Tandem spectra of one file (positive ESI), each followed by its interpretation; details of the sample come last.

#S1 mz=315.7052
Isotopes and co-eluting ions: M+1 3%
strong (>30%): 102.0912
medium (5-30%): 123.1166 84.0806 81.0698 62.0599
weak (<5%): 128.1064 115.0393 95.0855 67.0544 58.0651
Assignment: Small ions: 102.0912 C5H12NO+, 84.0806 C5H10N+, 81.0698 C6H9+, 62.0599 C2H8NO+. It comes off at 1.0 min. CE 50.

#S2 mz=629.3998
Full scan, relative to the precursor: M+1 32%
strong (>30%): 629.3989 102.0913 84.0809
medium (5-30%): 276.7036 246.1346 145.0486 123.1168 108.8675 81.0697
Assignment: Best ion formula, uncertain: C32H57N2O10+. It comes off at 1.0 min. CE 50.
Assigned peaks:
- 629.3989: C32H57N2O10+ precursor
- 145.0486: C6H9O4+
- 123.1168: C9H15+
- 102.0913: C5H12NO+
- 84.0809: C5H10N+
- 81.0697: C6H9+
Structure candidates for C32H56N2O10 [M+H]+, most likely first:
- 0.14 CC1(C)CC(OC(=O)CCC(=O)OCCOC(=O)CCC(=O)OC2CC(C)(C)N(CCO)C(C)(C)C2)CC(C)(C)N1CCO (in silico)
- 0.86 none of these

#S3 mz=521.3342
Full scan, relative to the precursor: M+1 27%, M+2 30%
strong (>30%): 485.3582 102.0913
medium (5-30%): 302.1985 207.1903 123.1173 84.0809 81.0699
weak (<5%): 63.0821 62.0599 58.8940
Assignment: Best ion formula, uncertain: C22H50NO12+. The selected precursor is its M+1 isotope peak. It comes off at 1.0 min. CE 50.

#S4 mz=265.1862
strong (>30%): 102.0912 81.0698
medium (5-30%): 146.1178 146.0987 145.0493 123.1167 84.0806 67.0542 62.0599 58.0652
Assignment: Small ions: 146.1178 C7H16NO2+, 102.0912 C5H12NO+, 84.0806 C5H10N+, 62.0599 C2H8NO+, 58.0652 C3H8N+. Formula candidates: C10H25N4O4+ (score 0.33, explains 84%). The spectrum may be mixed. It comes off at 1.0 min. CE 50.

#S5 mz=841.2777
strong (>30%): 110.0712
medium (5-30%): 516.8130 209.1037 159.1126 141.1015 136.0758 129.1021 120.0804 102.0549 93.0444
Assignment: Small ions: 159.1126 C7H15N2O2+, 136.0758 C8H10NO+, 129.1021 C6H13N2O+, 120.0804 C8H10N+, 110.0712 C5H8N3+, 102.0549 C4H8NO2+, 93.0444 C5H5N2+. The spectrum may be mixed. It comes off at 1.0 min. CE 50.

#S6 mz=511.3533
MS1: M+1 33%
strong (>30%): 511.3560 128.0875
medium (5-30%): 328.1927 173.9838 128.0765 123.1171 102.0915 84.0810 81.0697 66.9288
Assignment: Small ions: 123.1171 C9H15+, 102.0915 C5H12NO+, 84.0810 C5H10N+, 81.0697 C6H9+. It comes off at 1.0 min. CE 50.

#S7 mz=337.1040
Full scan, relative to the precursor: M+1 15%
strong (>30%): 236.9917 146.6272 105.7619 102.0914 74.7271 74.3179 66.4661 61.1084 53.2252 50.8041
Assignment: Ion formula C15H22KO6+; adduct and structure open. Another ion of the same compound would help confirm this. Some main peaks are unassigned, so the spectrum may be mixed. It comes off at 1.1 min. CE 50.

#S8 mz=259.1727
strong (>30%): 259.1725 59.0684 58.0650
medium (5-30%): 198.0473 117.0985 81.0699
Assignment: Ion C13H24NO4+, likely [M+H]+ of C13H23NO4; structure open. The selected precursor is its M+1 isotope peak. It comes off at 1.1 min. CE 50.

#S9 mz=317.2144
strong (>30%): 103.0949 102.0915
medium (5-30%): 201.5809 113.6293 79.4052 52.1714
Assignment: Ion formula C16H30NO5+; adduct and structure open. The selected precursor is its M+1 isotope peak. It comes off at 1.1 min. CE 50.

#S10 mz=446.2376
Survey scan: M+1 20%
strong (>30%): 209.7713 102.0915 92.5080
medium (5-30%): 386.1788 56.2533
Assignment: Best ion formula, uncertain: C21H36NO9+. It comes off at 1.1 min. CE 50.

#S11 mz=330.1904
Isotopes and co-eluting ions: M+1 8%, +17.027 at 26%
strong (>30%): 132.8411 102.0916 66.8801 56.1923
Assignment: Best ion formula, uncertain: C16H28NO6+. Some main peaks are unassigned, so the spectrum may be mixed. It comes off at 1.2 min. CE 50.

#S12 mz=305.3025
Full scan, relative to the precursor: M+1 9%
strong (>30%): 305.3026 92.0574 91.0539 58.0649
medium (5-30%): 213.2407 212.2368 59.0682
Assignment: [M]+ of C21H38N: Benzododecinium, CCCCCCCCCCCC[N+](C)(C)Cc1ccccc1, or an isomer much like it. Class: Benzene and substituted derivatives. The selected precursor is its M+1 isotope peak. It comes off at 1.3 min. CE 50.

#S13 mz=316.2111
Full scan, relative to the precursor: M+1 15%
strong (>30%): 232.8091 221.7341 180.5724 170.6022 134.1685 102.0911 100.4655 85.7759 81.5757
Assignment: Best ion formula, uncertain: C16H30NO5+. Some main peaks are unassigned, so the spectrum may be mixed. It comes off at 1.3 min. CE 50.

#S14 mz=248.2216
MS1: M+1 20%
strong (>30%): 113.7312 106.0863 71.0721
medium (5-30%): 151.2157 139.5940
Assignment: Ion formula C13H30NO3+; adduct and structure open. A better scan would help confirm this. It comes off at 1.3 min. CE 50.
Assigned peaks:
- 106.0863: C4H12NO2+

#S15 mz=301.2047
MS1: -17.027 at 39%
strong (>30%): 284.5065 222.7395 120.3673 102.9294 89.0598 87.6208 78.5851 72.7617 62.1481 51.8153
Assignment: Ion formula C12H30NO7+; adduct and structure open. The selected precursor is its M+1 isotope peak. It comes off at 1.3 min. CE 50.

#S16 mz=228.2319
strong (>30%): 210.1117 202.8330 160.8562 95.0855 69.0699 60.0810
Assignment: Best ion formula, uncertain: C14H30NO+. The spectrum may be mixed. It comes off at 1.4 min. CE 50.
Assigned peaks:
- 95.0855: C7H11+
- 69.0699: C5H9+
- 60.0810: C3H10N+

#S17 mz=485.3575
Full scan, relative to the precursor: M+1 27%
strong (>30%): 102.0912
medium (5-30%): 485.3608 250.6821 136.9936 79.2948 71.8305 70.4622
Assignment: Best ion formula, uncertain: C26H49N2O6+. A better scan would help confirm this. It comes off at 1.5 min. CE 50.
Assigned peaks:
- 485.3608: C26H49N2O6+ precursor
- 102.0912: C5H12NO+
Structure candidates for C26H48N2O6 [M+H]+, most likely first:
- 0.09 CC1(C)CC(OC(=O)CCC(=O)OC2CC(C)(C)N(CCO)C(C)(C)C2)CC(C)(C)N1CCO
- 0.03 CC1(C)CC(C(CC(=O)O)(C(=O)O)C2CC(C)(C)N(CCO)C(C)(C)C2)CC(C)(C)N1CCO
- 0.03 CCON1C(C)(C)CC(OC(=O)CCC(=O)OC2CC(C)(C)N(OCC)C(C)(C)C2)CC1(C)C
- 0.85 none of these

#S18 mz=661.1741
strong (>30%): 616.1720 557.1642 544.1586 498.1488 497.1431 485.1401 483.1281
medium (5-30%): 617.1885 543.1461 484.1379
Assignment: Formula candidates: C42H27F2N2O2S+ (score 0.34, explains 89%). The spectrum may be mixed. It comes off at 1.5 min. CE 50.

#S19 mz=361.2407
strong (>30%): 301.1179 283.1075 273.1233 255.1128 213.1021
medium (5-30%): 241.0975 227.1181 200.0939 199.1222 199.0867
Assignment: Best ion formula, uncertain: C18H34NO6+. The selected precursor is its M+1 isotope peak. The spectrum may be mixed. It comes off at 1.5 min. CE 50.

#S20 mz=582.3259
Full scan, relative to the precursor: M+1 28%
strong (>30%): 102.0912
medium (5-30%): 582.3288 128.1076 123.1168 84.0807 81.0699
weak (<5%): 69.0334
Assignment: Formula candidates: C30H48NO10+ (score 0.88, explains 87%). If C30H48NO10+: assigned ions: 123.1168 C9H15+, 81.0699 C6H9+. It comes off at 1.6 min. CE 50.

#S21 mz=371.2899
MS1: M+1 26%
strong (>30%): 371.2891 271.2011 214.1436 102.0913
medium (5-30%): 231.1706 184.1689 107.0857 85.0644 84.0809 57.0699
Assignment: Ion C20H39N2O4+, likely [M+H]+ of C20H38N2O4; structure open. It comes off at 1.6 min. CE 50.
Assigned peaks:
- 371.2891: C20H39N2O4+ precursor
- 271.2011: C14H27N2O3+
- 231.1706: C11H23N2O3+
- 214.1436: C11H20NO3+
- 184.1689: C11H22NO+
- 107.0857: C8H11+
- 102.0913: C5H12NO+
- 85.0644: C5H9O+
- 84.0809: C5H10N+
- 57.0699: C4H9+

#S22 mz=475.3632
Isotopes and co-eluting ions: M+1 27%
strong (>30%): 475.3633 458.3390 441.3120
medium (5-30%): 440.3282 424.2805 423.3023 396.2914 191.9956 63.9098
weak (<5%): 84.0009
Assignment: Best ion formula, uncertain: C27H47N4O3+. It comes off at 1.6 min. CE 50.

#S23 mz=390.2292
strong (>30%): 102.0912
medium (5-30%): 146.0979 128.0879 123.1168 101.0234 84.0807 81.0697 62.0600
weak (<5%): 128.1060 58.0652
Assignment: Small ions: 123.1168 C9H15+, 102.0912 C5H12NO+, 101.0234 C4H5O3+, 84.0807 C5H10N+, 81.0697 C6H9+, 62.0600 C2H8NO+. The spectrum may be mixed. It comes off at 1.6 min. CE 50.

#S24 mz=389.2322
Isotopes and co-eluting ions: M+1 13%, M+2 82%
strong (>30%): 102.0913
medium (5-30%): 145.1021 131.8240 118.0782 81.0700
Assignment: Small ions: 102.0913 C5H12NO+, 81.0700 C6H9+. It comes off at 1.6 min. CE 50.

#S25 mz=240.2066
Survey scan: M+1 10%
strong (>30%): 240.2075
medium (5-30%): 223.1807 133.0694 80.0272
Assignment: Best ion formula, uncertain: C13H26N3O+. It comes off at 1.7 min. CE 50.
Assigned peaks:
- 240.2075: C13H26N3O+ precursor
- 223.1807: C13H23N2O+ (NH3 lost)

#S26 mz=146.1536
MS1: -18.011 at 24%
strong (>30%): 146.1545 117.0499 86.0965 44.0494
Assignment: Ion C8H20NO+, likely [M+H]+ of C8H19NO; structure open. Class: Organonitrogen compounds. It comes off at 1.7 min. CE 50.
Assigned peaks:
- 146.1545: C8H20NO+ precursor
- 86.0965: C5H12N+ (C3H8O lost)
- 44.0494: C2H6N+
Structure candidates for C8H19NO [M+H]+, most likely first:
- 0.34 2-(Diisopropylamino)ethanol, CC(C)N(CCO)C(C)C
- 0.66 none of these

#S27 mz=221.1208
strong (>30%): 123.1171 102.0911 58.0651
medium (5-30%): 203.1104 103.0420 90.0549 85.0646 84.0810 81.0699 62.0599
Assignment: [M+H]+ of C9H17NO5, probably pantothenic acid, CC(C)(CO)C(O)C(=O)NCCC(=O)O. The selected precursor is its M+1 isotope peak. The spectrum may be mixed. It comes off at 1.7 min. CE 50.

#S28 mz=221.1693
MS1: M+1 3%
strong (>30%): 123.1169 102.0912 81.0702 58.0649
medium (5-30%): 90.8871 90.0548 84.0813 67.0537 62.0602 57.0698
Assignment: Small ions: 102.0912 C5H12NO+, 62.0602 C2H8NO+, 58.0649 C3H8N+, 57.0698 C4H9+. It comes off at 1.8 min. CE 50.

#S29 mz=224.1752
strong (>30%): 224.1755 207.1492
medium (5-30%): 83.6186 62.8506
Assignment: Ion formula C12H22N3O+; adduct and structure open. A better scan would help confirm this. It comes off at 1.8 min. CE 50.
Assigned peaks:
- 224.1755: C12H22N3O+ precursor
- 207.1492: C12H19N2O+ (NH3 lost)

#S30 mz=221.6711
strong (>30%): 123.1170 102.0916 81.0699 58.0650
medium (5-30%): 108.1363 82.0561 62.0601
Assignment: No confident match or formula. It comes off at 1.9 min. CE 50.

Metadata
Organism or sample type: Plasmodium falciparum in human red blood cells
Instrument: Thermo Orbitrap Exploris 240
This injection: time: 8 h; health: infected; treatment: vehicle (DMSO); strain: PfD7-GFP; material: red blood cells; chromatography: HILIC; Atlantis Premier BEH Z-HILIC (100 x 2.1mm, 1.7um)
Study: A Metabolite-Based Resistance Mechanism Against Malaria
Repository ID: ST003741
